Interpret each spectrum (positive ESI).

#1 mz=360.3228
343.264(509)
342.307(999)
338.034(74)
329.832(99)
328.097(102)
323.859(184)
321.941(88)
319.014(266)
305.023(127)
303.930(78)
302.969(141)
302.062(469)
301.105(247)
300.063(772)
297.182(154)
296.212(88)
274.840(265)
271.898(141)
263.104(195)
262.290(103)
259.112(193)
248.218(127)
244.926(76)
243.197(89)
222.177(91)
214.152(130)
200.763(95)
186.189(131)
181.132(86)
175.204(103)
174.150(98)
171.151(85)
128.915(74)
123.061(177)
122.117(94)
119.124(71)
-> The ion is C22H43NNaO+. Another ion of the same compound would help confirm this. tR 13.8 min.

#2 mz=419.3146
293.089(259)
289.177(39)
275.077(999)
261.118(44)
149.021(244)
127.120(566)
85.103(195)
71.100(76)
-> The ion is C26H43O4+. A better scan would help confirm this. Some main peaks are unassigned, so the spectrum may be mixed. tR 13.8 min.

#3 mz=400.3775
400.378(999) "C24H50NO3+ precursor"
298.310(302) "C19H40NO+ (loss of C5H10O2)"
129.091(289) "C7H13O2+"
-> Tentative composition C24H50NO3+. tR 13.9 min.

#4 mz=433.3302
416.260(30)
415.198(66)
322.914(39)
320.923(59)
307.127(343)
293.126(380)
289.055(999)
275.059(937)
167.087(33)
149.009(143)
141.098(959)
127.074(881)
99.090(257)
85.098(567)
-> Tentative composition C27H45O4+. A better scan would help confirm this. Some main peaks are unassigned, so the spectrum may be mixed. tR 14.1 min.

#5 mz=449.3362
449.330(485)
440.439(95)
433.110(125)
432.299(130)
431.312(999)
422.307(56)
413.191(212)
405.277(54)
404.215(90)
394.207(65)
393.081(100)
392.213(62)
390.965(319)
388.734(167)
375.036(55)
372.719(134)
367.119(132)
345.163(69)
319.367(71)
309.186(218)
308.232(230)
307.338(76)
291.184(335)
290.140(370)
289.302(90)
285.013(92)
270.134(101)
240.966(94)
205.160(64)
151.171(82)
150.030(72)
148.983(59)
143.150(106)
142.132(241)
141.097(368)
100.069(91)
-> Tentative composition C26H45N2O4+. A better scan would help confirm this. Some main peaks are unassigned, so the spectrum may be mixed. tR 14.2 min.

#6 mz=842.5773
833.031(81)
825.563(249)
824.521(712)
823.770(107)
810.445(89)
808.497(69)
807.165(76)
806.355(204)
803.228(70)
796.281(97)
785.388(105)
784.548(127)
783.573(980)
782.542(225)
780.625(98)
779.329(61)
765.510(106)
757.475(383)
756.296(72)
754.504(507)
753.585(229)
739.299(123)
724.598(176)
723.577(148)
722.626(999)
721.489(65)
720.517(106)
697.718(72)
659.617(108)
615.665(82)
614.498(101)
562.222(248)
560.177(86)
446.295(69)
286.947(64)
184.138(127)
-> Tentative composition C50H76N5O6+. Another ion of the same compound would help confirm this. tR 14.3 min.

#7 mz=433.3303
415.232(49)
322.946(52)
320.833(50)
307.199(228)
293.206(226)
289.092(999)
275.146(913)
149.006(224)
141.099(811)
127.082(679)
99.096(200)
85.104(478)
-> Tentative composition C27H45O4+. A better scan would help confirm this. Some main peaks are unassigned, so the spectrum may be mixed. tR 14.6 min.

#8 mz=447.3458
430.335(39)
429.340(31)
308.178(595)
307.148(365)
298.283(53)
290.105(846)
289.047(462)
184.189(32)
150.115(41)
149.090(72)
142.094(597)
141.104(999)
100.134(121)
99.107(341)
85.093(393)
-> The ion is C28H47O4+. A better scan would help confirm this. Some main peaks are unassigned, so the spectrum may be mixed. tR 14.9 min.

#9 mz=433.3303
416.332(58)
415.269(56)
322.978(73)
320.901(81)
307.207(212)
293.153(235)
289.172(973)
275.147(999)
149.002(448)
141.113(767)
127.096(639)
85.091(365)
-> Tentative composition C27H45O4+. This spectrum alone may not be enough to confirm it. Some main peaks are unassigned, so the spectrum may be mixed. tR 15.0 min.

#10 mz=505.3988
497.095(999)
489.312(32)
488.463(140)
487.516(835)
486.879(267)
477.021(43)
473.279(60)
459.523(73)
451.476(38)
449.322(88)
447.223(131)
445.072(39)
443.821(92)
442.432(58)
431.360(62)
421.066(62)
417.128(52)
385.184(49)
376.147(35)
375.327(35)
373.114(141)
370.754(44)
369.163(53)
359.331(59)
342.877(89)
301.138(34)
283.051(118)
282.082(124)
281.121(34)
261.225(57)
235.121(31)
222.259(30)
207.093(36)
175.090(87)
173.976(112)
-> Tentative composition C30H53N2O4+. A better scan would help confirm this. Some main peaks are unassigned, so the spectrum may be mixed. tR 15.0 min.

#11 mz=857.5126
615.544(78)
601.384(35)
597.525(894) "C40H69O3+"
575.552(414)
283.013(999)
-> Likely the lipid PI 34:2 (C43H79O13P, [M+Na]+). tR 15.1 min.

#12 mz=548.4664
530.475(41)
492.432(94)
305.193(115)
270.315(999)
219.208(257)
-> Candidate ion formulas, none certain: C34H62NO4+ (score 0.52, explains 45%). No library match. tR 15.3 min.

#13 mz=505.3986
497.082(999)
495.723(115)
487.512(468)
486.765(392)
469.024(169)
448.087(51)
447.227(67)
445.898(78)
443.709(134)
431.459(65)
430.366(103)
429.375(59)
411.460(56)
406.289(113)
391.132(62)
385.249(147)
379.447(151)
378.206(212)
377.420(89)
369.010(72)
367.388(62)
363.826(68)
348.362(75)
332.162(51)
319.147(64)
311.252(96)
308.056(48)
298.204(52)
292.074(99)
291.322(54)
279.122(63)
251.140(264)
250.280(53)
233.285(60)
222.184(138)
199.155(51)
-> Reads as siloxane background ion. A better scan would help confirm this. tR 15.4 min.

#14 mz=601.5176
601.518(999) "C39H69O4+ precursor"
289.253(25) "C20H33O+"
265.252(131) "C18H33O+"
263.237(112) "C18H31O+"
247.242(51) "C18H31+"
245.226(27) "C18H29+"
239.237(43) "C16H31O+"
189.164(25) "C14H21+"
177.164(36) "C13H21+"
175.148(58) "C13H19+"
165.164(25) "C12H21+"
163.148(114) "C12H19+"
161.132(60) "C12H17+"
153.127(25) "C10H17O+"
151.148(42) "C11H19+"
149.132(99) "C11H17+"
147.117(54) "C11H15+"
145.101(18) "C11H13+"
137.132(77) "C10H17+"
135.117(169) "C10H15+"
133.101(65) "C10H13+"
131.085(18) "C10H11+"
123.117(164) "C9H15+"
121.101(196) "C9H13+"
119.085(45) "C9H11+"
111.117(61) "C8H15+"
111.080(20) "C7H11O+"
109.101(273) "C8H13+"
107.085(119) "C8H11+"
105.070(45) "C8H9+"
99.080(18) "C6H11O+"
97.101(123) "C7H13+"
97.064(19) "C6H9O+"
95.085(412) "C7H11+"
93.070(138) "C7H9+"
91.054(45) "C7H7+"
-> Ion C39H69O4+, likely [M+H-H2O]+ of C39H70O5; structure open. tR 15.5 min.

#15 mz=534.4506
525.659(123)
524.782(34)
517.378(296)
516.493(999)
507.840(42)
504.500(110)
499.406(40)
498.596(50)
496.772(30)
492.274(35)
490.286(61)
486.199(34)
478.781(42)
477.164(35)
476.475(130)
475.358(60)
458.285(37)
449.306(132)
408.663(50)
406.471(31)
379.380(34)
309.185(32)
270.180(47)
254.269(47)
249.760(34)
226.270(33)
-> Tentative composition C33H60NO4+. A better scan would help confirm this. Some main peaks are unassigned, so the spectrum may be mixed. tR 15.5 min.

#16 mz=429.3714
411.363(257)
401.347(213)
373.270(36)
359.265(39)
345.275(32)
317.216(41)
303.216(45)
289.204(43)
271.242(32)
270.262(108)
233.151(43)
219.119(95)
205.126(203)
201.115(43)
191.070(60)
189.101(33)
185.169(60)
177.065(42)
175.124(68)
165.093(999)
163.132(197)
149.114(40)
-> Tentative composition C29H49O2+. Some main peaks are unassigned, so the spectrum may be mixed. tR 15.7 min.

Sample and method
Organism or sample type: Homo sapiens
Extract: modified Folch chloroform/methanol
Material: plasma
Method: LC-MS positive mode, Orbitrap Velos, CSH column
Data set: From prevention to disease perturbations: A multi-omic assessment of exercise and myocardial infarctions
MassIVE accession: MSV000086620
